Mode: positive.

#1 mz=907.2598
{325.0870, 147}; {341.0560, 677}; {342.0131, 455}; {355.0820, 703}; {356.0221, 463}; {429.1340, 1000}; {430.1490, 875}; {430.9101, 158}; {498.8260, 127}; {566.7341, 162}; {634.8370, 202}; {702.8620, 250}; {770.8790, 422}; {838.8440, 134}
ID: Likely siloxane background ion. A better scan would help confirm this. Elutes at 1073 s.

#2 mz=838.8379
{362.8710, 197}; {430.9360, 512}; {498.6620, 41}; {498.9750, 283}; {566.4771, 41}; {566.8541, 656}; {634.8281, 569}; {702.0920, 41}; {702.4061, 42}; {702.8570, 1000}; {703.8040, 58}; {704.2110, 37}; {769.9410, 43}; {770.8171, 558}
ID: Likely salt cluster ion: C12H8O20F6Na11+. A better scan would help confirm this. Elutes at 1127 s.

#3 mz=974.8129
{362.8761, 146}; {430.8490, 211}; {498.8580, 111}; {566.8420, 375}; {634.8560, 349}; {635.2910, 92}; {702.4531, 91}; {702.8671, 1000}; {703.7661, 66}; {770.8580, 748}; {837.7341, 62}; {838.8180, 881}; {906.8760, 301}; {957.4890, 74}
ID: Likely salt cluster ion: C14H10O24F6Na13+. A better scan would help confirm this. Elutes at 1117 s.

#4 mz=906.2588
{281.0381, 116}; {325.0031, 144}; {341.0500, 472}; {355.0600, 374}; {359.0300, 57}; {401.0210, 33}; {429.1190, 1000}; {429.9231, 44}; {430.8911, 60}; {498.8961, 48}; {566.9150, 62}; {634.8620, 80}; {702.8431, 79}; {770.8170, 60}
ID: Likely siloxane background ion. A better scan would help confirm this. Elutes at 1082 s.

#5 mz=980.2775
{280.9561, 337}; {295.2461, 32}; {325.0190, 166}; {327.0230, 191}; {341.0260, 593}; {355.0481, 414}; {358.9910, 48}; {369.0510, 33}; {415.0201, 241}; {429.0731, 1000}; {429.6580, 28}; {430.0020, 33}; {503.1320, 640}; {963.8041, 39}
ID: Likely siloxane background ion. A better scan would help confirm this. Elutes at 1087 s.

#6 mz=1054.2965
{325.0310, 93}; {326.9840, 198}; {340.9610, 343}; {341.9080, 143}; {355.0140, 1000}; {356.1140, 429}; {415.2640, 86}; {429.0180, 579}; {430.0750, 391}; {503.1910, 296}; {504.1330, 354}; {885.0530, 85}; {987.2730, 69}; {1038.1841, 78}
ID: Likely siloxane background ion. A better scan would help confirm this. Elutes at 1136 s.

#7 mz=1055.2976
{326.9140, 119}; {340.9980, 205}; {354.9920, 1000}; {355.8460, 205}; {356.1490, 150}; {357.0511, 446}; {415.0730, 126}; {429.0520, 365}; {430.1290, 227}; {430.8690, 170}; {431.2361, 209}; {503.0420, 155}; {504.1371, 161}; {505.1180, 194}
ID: Likely siloxane background ion. A better scan would help confirm this. Elutes at 1131 s.

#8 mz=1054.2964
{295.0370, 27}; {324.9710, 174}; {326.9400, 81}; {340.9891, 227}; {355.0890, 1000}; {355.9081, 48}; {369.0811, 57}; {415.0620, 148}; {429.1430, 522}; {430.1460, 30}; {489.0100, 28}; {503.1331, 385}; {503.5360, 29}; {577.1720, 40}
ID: Likely siloxane background ion. A better scan would help confirm this. Elutes at 1082 s.

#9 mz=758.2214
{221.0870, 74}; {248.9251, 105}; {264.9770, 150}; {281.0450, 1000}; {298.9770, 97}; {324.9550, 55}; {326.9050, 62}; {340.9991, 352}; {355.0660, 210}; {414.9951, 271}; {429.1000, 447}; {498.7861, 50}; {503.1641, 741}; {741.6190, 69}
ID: Likely siloxane background ion. A better scan would help confirm this. Elutes at 1137 s.

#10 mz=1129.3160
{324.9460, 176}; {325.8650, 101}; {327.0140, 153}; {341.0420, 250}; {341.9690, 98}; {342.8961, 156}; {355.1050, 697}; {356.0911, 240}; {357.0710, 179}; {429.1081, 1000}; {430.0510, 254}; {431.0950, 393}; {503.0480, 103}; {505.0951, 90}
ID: Likely siloxane background ion. A better scan would help confirm this. Elutes at 1126 s.

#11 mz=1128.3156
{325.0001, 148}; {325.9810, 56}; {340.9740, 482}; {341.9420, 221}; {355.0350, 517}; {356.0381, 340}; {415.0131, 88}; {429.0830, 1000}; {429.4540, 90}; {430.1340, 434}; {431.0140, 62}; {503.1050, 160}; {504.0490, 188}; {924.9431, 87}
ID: Likely siloxane background ion. A better scan would help confirm this. Elutes at 1100 s.

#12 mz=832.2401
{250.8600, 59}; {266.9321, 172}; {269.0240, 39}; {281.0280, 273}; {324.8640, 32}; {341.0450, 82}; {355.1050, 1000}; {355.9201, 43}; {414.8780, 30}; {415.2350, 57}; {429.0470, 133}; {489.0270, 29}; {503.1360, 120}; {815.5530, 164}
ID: Likely siloxane background ion. A better scan would help confirm this. Elutes at 1088 s.

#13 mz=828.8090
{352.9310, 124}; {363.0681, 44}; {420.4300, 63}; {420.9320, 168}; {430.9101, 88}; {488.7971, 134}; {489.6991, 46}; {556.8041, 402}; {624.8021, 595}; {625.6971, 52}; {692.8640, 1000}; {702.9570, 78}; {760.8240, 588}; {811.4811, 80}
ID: Likely salt cluster ion: C11H11O22ClNa13+. A better scan would help confirm this. Elutes at 1089 s.

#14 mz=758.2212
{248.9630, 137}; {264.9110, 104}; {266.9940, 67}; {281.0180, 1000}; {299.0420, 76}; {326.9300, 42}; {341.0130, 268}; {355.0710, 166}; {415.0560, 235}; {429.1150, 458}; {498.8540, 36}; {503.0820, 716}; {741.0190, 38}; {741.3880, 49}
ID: Likely siloxane background ion. A better scan would help confirm this. Elutes at 1083 s.

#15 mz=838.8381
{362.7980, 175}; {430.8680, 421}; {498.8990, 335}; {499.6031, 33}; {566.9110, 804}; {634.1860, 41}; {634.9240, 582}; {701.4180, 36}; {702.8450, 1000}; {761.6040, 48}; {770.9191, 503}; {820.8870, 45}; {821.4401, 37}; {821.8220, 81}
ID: Likely salt cluster ion: C12H8O20F6Na11+. A better scan would help confirm this. Elutes at 1097 s.

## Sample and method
Organism: Komagataella phaffii
MS platform: Orbitrap ID-X
Study design: Lipidomics of the yeast Komagataella phaffii by reverse-phase LC-MS/MS and MSn on an Orbitrap ID-X. The data set serves lipid annotation using MS3 fragmentation; no experimental groups are compared.
Sample metadata: material: yeast cells; method: reverse phase, positive mode, MSn (MS3) on Orbitrap ID-X
Dataset: Komagataella phaffii lipids RP IDX
